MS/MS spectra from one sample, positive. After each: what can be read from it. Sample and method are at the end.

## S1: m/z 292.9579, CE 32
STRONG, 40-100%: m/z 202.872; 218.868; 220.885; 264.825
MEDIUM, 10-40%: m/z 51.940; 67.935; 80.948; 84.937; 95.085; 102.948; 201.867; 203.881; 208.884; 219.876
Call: Likely inorganic or metal-containing ion. The spectrum may be mixed. tR 15.9 min.

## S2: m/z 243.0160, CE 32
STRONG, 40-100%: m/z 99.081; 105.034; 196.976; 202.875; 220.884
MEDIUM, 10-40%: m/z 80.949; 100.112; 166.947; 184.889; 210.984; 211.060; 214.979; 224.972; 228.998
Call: Likely inorganic or metal-containing ion. The spectrum may be mixed. tR 15.9 min.

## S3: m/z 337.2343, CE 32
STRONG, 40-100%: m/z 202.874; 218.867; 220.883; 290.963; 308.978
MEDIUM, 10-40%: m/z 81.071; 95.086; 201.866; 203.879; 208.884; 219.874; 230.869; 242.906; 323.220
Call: Low-mass fragments fit 95.086 C7H11+. The spectrum may be mixed. tR 16.0 min.

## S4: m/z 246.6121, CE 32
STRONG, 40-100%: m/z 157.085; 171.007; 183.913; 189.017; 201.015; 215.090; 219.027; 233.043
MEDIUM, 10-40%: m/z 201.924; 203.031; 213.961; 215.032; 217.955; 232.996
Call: Unassigned. The spectrum may be mixed. tR 16.0 min.

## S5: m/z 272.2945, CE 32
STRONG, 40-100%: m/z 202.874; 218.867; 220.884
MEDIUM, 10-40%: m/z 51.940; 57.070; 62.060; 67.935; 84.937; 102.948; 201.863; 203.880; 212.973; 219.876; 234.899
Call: Likely inorganic or metal-containing ion. This scan alone may not settle the call. The spectrum may be mixed. tR 16.0 min.

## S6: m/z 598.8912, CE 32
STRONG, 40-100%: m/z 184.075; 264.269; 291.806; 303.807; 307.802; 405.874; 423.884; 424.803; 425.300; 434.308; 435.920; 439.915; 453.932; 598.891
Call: Likely inorganic or metal-containing ion. tR 16.0 min.

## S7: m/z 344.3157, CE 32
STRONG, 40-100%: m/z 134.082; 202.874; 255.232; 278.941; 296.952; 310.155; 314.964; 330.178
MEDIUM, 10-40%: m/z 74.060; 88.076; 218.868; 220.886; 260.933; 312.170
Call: Low-mass fragments fit 134.082 C5H12NO3+, 88.076 C4H10NO+, 74.060 C3H8NO+. The spectrum may be mixed. tR 16.0 min.

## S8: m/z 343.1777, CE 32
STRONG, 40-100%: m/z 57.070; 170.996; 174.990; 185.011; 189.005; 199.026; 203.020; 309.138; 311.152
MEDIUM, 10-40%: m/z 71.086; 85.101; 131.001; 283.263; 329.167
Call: Neutral losses: CH4O to 311.152. Low-mass fragments fit 85.101 C6H13+, 71.086 C5H11+, 57.070 C4H9+. tR 16.1 min.

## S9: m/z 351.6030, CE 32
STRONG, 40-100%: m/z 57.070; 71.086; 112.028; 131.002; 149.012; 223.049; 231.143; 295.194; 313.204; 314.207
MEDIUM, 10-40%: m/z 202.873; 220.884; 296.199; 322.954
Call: Low-mass fragments fit 71.086 C5H11+, 57.070 C4H9+. tR 16.2 min.

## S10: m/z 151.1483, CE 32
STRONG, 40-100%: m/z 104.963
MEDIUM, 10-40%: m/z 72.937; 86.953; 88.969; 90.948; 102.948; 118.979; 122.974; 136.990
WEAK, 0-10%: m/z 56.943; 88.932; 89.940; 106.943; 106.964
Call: Best ion formula, uncertain: C11H19+. The call may need more than this one scan. Some main peaks are unassigned, so the spectrum may be mixed. The spectrum may be mixed. tR 16.2 min.

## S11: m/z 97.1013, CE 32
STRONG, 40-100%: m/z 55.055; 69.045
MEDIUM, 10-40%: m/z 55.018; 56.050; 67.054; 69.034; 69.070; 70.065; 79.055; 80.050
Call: Neutral losses: C2H4 to 69.070, C3H6 to 55.055. Low-mass fragments fit 69.070 C5H9+, 67.054 C5H7+, 55.055 C4H7+. tR 16.2 min.

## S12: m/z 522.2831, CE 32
STRONG, 40-100%: m/z 104.107 [C5H14NO+]; 184.074 [C5H15NO4P+]; 270.317; 298.348; 337.273 [C21H37O3+]
MEDIUM, 10-40%: m/z 57.070 [C4H9+]; 58.062; 58.069; 88.039 [C3H6NO2+]; 106.050 [C3H8NO3+]; 136.931; 155.010 [C3H8O5P+]; 477.227; 491.792
Call: Tentatively the lipid LPS 18:2 (C24H44NO9P, [M+H]+). The spectrum may be mixed. tR 16.3 min.

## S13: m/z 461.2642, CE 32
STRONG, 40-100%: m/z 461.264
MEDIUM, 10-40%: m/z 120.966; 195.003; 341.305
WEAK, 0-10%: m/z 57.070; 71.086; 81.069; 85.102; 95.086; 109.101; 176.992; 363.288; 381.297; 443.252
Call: Composition C21H43NaO7P+; not identified further. tR 16.3 min.

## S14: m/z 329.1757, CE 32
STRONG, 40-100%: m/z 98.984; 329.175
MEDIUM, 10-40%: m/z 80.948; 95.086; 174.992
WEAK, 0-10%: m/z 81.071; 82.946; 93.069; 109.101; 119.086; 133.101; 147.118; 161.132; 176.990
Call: Low-mass fragments fit 161.132 C12H17+, 119.086 C9H11+, 109.101 C8H13+, 95.086 C7H11+, 93.069 C7H9+. The spectrum may be mixed. tR 16.3 min.

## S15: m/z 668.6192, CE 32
STRONG, 40-100%: m/z 283.263 [C18H35O2+]; 311.294 [C20H39O2+]
MEDIUM, 10-40%: m/z 60.045; 282.279 [C18H36NO+]; 650.647
WEAK, 0-10%: m/z 57.070 [C4H9+]; 69.070; 71.086 [C5H11+]; 81.070; 83.085; 95.086 [C7H11+]; 264.269 [C18H34N+]; 300.287; 318.300
Call: Best ion formula, uncertain: C41H82NO5+. tR 16.4 min.

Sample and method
Organism or sample type: Homo sapiens
Acquired on: Thermo Q Exactive HF-X Orbitrap
Birth outcome: Live birth
Clinical group: low semen quality
Material: seminal plasma
Sample metadata: chromatography: Reversed phase; Acquity UPLC HSS T3 C18 (100 x 2.1mm, 1.8um); seminal quality: LSQ
Data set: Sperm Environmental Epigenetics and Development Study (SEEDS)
